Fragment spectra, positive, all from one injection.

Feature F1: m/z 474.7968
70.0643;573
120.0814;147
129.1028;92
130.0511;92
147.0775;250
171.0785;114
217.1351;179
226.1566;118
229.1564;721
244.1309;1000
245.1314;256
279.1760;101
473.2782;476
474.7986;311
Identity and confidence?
Low-mass fragments fit 130.0511 C5H8NO3+, 129.1028 C6H13N2O+. Retention 4.3 min.

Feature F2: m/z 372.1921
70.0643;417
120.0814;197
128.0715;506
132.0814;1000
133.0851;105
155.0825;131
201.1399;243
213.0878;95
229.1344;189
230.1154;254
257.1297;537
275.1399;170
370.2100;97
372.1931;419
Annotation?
Likely formula C20H25N3O4 ([M+H]+, ion C20H26N3O4+). Class: Carboxylic acids and derivatives. Retention 4.4 min.
Peak formulas, by exact mass: m/z 128.0715 C6H10NO2+; m/z 132.0814 C9H10N+; m/z 155.0825 C7H11N2O2+; m/z 201.1399 C13H17N2+; m/z 213.0878 C9H13N2O4+; m/z 229.1344 C14H17N2O+; m/z 230.1154 C9H16N3O4+; m/z 257.1297 C15H17N2O2+; m/z 275.1399 C15H19N2O3+; m/z 372.1931 C20H26N3O4+ precursor

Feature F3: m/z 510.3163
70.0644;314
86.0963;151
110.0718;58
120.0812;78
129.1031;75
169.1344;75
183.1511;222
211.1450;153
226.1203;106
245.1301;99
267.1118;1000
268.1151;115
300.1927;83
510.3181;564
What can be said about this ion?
Low-mass fragments fit 169.1344 C9H17N2O+, 129.1031 C6H13N2O+, 110.0718 C5H8N3+, 86.0963 C5H12N+. Commonly read as 86.0963 (leucine or isoleucine immonium), though other structures fit. Retention 4.6 min.

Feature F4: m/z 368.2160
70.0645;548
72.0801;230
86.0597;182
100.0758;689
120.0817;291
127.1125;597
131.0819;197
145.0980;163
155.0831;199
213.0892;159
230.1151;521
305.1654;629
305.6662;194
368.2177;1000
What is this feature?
Low-mass fragments fit 145.0980 C6H13N2O2+, 131.0819 C5H11N2O2+, 127.1125 C8H15O+, 86.0597 C4H8NO+. Retention 4.8 min.

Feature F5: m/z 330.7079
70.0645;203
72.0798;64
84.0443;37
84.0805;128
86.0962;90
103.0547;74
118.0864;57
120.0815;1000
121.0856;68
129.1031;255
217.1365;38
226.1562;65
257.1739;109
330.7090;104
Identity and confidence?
Low-mass fragments fit 129.1031 C6H13N2O+, 118.0864 C5H12NO2+, 103.0547 C8H7+, 86.0962 C5H12N+, 84.0805 C5H10N+. Retention 4.8 min.

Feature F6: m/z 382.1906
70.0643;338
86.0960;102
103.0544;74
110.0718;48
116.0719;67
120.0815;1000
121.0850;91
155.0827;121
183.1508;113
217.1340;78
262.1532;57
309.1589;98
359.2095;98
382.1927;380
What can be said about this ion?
Low-mass fragments fit 103.0544 C8H7+, 86.0960 C5H12N+. Retention 4.9 min.

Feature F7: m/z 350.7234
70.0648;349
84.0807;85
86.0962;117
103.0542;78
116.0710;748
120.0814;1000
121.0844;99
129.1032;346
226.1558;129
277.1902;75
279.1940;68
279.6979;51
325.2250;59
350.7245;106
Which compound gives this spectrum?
Low-mass fragments fit 129.1032 C6H13N2O+, 116.0710 C5H10NO2+, 103.0542 C8H7+, 86.0962 C5H12N+, 84.0807 C5H10N+, 70.0648 C4H8N+. Commonly read as 70.0648 (proline immonium), though other structures fit. Retention 4.9 min.

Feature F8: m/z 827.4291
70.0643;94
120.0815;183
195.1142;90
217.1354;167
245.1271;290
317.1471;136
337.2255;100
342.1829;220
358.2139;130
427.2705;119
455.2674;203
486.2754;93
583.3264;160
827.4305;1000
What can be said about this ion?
No confident match or formula. Retention 4.9 min.

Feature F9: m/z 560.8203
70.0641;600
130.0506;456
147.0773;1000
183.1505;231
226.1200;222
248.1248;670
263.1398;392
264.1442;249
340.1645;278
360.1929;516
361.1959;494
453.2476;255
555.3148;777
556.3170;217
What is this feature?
Low-mass fragments fit 130.0506 C5H8NO3+. Retention 5.0 min.

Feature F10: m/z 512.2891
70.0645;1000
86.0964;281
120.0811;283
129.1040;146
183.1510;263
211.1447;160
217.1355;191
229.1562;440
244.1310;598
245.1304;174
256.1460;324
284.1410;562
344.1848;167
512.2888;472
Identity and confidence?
Likely formula C27H37N5O5 ([M+H]+, ion C27H38N5O5+). Retention 5.0 min.
Peak formulas, by exact mass: m/z 70.0645 C4H8N+; m/z 86.0964 C5H12N+; m/z 211.1447 C11H19N2O2+; m/z 217.1355 C13H17N2O+; m/z 229.1562 C11H21N2O3+; m/z 244.1310 C10H18N3O4+; m/z 245.1304 C14H17N2O2+; m/z 256.1460 C15H18N3O+; m/z 284.1410 C16H18N3O2+; m/z 344.1848 C18H24N4O3+•; m/z 512.2888 C27H38N5O5+ precursor

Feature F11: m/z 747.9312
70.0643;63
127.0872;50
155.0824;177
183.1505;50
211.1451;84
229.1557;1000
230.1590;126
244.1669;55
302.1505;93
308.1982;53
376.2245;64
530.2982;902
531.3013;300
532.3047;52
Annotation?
Low-mass fragments fit 155.0824 C7H11N2O2+, 127.0872 C6H11N2O+. Retention 5.2 min.

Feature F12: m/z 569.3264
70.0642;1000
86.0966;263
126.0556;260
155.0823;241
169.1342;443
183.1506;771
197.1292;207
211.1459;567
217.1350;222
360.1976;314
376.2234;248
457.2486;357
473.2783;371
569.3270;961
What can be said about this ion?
Low-mass fragments fit 169.1342 C9H17N2O+, 155.0823 C7H11N2O2+, 126.0556 C6H8NO2+, 86.0966 C5H12N+. Commonly read as 86.0966 (leucine or isoleucine immonium), though other structures fit. Retention 5.2 min.

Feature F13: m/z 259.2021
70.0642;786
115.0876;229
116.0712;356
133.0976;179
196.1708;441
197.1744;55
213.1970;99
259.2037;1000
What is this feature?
Likely formula C13H26N2O3 ([M+H]+, ion C13H27N2O3+). Class: Carboxylic acids and derivatives. Retention 5.3 min.
Ranked candidates for C13H26N2O3 [M+H]+: 2-amino-5-(octanoylamino)pentanoic acid, CCCCCCCC(=O)NCCCC(N)C(=O)O (in silico): 0.14; 5-amino-2-(octanoylamino)pentanoic acid, CCCCCCCC(=O)NC(CCCN)C(=O)O: 0.13; none of these: 0.73
Peak formulas, by exact mass: m/z 115.0876 C5H11N2O+; m/z 116.0712 C5H10NO2+; m/z 133.0976 C5H13N2O2+; m/z 196.1708 C12H22NO+; m/z 213.1970 C12H25N2O+; m/z 259.2037 C13H27N2O3+ precursor

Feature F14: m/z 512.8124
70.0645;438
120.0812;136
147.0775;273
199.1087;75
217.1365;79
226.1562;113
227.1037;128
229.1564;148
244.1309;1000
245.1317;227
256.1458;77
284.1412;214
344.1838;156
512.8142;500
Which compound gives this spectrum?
Unknown. Retention 5.4 min.

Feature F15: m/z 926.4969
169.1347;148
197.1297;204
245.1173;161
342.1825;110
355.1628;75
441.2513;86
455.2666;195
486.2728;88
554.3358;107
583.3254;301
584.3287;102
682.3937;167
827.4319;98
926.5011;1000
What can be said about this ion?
Ion formula probably C45H68N9O12+. Retention 5.5 min.
Ranked candidates for C45H67N9O12 [M+H]+: CCC(C)C(NC(=O)C(Cc1ccccc1)NC(=O)C1CCCN1C(=O)C1CCCN1C(=O)C(N)C(C)C)C(=O)NC(CCC(N)=O)C(=O)N1CCCC1C(=O)NC(CCC(=O)O)C(=O)O: 0.11; CC(C)CC(NC(=O)C(Cc1ccccc1)NC(=O)C1CCCN1C(=O)C1CCCN1C(=O)C(N)C(C)C)C(=O)NC(CCC(N)=O)C(=O)N1CCCC1C(=O)NC(CCC(=O)O)C(=O)O (in silico): 0.03; none of these: 0.86
Peak formulas, by exact mass: m/z 169.1347 C9H17N2O+; m/z 197.1297 C10H17N2O2+; m/z 245.1173 C15H17O3+; m/z 342.1825 C19H24N3O3+; m/z 827.4319 C40H59N8O11+; m/z 926.5011 C45H68N9O12+ precursor

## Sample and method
Species: Burkholderia
Acquired on: impact
Strain: Burkholderia thailandensis E264
Medium: LB
Extract: solid-phase extraction
Time: 48 h
Study: Burkholderia trimethoprim LB
Keywords: Burkholderia, Trimethoprim
